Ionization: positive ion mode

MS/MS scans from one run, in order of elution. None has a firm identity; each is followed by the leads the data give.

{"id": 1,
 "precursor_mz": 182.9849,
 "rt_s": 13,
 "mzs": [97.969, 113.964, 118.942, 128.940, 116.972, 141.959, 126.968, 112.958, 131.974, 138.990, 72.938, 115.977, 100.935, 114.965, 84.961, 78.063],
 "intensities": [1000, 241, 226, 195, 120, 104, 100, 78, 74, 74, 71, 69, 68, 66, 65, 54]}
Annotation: Likely inorganic or metal-containing ion. (p = 0.80)

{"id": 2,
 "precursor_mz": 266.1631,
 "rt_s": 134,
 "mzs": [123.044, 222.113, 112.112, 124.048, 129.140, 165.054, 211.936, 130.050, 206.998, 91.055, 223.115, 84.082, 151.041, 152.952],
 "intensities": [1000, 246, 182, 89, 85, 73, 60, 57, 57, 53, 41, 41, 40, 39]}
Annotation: By mass alone: 112.112 C7H14N+, 91.055 C7H7+. Formula: undetermined. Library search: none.

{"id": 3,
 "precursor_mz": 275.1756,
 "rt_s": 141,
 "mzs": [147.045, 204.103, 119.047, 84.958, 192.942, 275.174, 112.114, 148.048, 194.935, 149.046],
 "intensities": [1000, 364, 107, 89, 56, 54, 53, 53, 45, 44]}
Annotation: Candidate ion formulas, none certain: C16H23N2O2+ 0.45. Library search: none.

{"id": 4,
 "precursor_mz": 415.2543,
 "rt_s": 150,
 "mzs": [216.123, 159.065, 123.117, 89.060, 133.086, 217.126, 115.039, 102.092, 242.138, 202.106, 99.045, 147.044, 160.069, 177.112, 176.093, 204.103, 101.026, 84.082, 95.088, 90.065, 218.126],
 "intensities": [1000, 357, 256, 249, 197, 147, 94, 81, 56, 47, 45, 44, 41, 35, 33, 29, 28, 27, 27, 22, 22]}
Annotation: Ion formula C18H39O10+; adduct and structure open. Much of the strong signal is not assigned to this ion.

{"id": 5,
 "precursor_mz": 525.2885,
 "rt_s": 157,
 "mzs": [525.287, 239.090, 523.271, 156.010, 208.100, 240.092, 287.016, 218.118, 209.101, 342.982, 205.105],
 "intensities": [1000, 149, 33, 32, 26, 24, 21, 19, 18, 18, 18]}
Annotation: Ion formula probably C22H46NaO12+. Another ion of the same compound would help confirm this.

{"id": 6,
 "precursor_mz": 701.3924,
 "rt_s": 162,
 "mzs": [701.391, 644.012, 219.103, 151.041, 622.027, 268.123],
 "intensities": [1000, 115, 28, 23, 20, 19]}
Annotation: Ion formula C30H62NaO16+; adduct and structure open. Another ion of the same compound would help confirm this.

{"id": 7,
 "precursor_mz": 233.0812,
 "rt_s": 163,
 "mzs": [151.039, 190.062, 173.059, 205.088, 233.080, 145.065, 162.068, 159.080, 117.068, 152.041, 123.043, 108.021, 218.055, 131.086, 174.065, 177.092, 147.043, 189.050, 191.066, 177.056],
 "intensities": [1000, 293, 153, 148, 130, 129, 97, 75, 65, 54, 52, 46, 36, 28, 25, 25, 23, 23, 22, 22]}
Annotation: Likely formula C13H12O4 ([M+H]+, ion C13H13O4+). (p = 0.78).
Structure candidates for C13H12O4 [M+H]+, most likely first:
  6-hydroxy-7-methoxy-2,3-dimethylnaphthalene-1,4-dione, COc1cc2c(cc1O)C(=O)C(C)=C(C)C2=O: 29%
  5-hydroxy-7-methoxy-2,3-dimethylnaphthalene-1,4-dione, COc1cc(O)c2c(c1)C(=O)C(C)=C(C)C2=O: 9%
  CCC1=CC(=O)c2cc(OC)c(O)cc2C1=O (in silico): 4%
  COc1ccc2c(c1O)C(=O)C(C)=C(C)C2=O (in silico): 3%
  none of these: 55%
Peak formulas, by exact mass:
  233.080 = C13H13O4+ precursor
  190.062 = C11H10O3+•
  173.059 = C11H9O2+ loss of C2H4O2
  151.039 = C8H7O3+ loss of C5H6O
  145.065 = C10H9O+ loss of C3H4O3

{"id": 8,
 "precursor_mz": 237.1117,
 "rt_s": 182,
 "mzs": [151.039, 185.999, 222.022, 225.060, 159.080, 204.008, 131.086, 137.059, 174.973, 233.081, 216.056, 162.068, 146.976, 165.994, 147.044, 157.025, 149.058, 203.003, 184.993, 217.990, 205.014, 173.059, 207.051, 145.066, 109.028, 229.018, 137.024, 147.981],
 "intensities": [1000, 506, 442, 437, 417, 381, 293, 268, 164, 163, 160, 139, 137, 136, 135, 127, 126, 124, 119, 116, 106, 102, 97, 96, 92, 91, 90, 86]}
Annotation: Likely formula C13H16O4 ([M+H]+, ion C13H17O4+). Much of the strong signal is not assigned to this ion.

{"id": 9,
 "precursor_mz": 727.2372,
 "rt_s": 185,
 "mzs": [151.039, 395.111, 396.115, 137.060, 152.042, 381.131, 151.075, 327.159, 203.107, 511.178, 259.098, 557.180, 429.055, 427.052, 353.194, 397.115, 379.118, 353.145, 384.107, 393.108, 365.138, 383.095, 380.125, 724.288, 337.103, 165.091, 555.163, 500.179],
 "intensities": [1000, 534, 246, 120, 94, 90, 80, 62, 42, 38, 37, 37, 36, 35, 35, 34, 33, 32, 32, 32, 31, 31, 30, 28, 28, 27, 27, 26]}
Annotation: Formula: undetermined. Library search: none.

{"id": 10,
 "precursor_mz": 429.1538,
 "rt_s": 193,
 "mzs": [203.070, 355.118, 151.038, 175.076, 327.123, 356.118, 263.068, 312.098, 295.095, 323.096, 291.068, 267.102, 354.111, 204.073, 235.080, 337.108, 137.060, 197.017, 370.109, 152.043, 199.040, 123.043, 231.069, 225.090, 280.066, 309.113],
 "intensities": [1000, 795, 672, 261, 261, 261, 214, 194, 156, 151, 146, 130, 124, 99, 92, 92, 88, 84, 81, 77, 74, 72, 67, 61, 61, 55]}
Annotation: Ion formula probably C23H25O8+. (p = 0.84).
Peak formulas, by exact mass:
  355.118 = C20H19O6+ loss of C3H6O2
  354.111 = C20H18O6+•
  337.108 = C20H17O5+ loss of C3H8O3
  327.123 = C19H19O5+ loss of C4H6O3
  309.113 = C19H17O4+ loss of C4H8O4
  267.102 = C17H15O3+ loss of C6H10O5
  203.070 = C12H11O3+
  199.040 = C12H7O3+
  175.076 = C11H11O2+
  151.038 = C8H7O3+
  137.060 = C8H9O2+
  123.043 = C7H7O2+

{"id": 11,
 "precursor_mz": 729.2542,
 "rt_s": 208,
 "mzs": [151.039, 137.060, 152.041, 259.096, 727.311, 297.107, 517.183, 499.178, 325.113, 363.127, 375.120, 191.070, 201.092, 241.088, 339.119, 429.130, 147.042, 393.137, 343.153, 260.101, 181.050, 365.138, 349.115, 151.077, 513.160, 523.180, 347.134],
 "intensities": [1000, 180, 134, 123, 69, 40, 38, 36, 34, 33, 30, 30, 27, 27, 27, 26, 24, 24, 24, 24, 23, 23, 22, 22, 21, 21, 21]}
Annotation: Likely formula C40H40O13 ([M+H]+, ion C40H41O13+). (p = 0.85).
Peak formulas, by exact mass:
  151.039 = C8H7O3+
  137.060 = C8H9O2+

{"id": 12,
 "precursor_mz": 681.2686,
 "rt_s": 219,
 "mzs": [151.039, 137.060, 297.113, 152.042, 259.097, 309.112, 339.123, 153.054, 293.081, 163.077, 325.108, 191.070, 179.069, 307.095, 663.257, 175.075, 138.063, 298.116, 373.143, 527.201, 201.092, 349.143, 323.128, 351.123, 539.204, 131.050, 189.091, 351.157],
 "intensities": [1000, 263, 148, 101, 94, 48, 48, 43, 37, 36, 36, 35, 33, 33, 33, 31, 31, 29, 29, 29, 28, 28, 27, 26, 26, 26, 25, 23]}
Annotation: [M+H]+ of C40H40O10; best candidate, uncertain: Ramonanin B, (rel)-, C=C1C(c2ccc(O)c(OC)c2)OC(c2ccc(O)c(OC)c2)C12CCC1=C(C2)C(c2ccc(O)c(OC)c2)OC1c1ccc(O)c(OC)c1. (p = 0.68).
Structure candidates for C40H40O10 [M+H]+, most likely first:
  Ramonanin B, (rel)-, C=C1C(c2ccc(O)c(OC)c2)OC(c2ccc(O)c(OC)c2)C12CCC1=C(C2)C(c2ccc(O)c(OC)c2)OC1c1ccc(O)c(OC)c1: 68%
  none of these: 32%
Peak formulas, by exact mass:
  339.123 = C20H19O5+
  309.112 = C19H17O4+
  297.113 = C18H17O4+
  259.097 = C15H15O4+
  153.054 = C8H9O3+
  151.039 = C8H7O3+
  137.060 = C8H9O2+

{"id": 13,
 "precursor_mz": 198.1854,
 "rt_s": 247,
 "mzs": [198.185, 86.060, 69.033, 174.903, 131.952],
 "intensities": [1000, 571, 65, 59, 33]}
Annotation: [M+H]+ of C12H23NO; best candidate, uncertain: N-Octyl-2-pyrrolidone, CCCCCCCCN1CCCC1=O. (p = 0.61).
Structure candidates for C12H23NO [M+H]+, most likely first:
  N-Octyl-2-pyrrolidone, CCCCCCCCN1CCCC1=O: 61%
  1-(2-ethylhexyl)pyrrolidin-2-one, CCCCC(CC)CN1CCCC1=O: 5%
  none of these: 34%
Peak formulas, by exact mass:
  198.185 = C12H24NO+ precursor
  86.060 = C4H8NO+ loss of C8H16
  69.033 = C4H5O+ loss of C8H19N

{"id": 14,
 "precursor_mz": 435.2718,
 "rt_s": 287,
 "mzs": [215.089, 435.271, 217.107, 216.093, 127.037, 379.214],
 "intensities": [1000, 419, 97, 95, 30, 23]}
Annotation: Ion formula probably C23H40NaO6+. Another ion of the same compound would help confirm this. (p = 0.55).
Peak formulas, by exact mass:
  435.271 = C23H40NaO6+ precursor
  217.107 = C10H17O5+
  215.089 = C8H16NaO5+

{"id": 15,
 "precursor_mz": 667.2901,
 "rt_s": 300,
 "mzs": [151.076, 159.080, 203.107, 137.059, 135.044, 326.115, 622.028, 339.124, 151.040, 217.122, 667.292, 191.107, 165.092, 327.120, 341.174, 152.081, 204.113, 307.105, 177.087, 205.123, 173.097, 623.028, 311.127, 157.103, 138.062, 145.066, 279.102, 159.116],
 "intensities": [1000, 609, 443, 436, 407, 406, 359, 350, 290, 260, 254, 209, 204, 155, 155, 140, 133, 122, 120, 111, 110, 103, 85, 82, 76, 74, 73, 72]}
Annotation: By mass alone: 159.116 C12H15+, 151.076 C9H11O2+. Formula: undetermined. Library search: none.
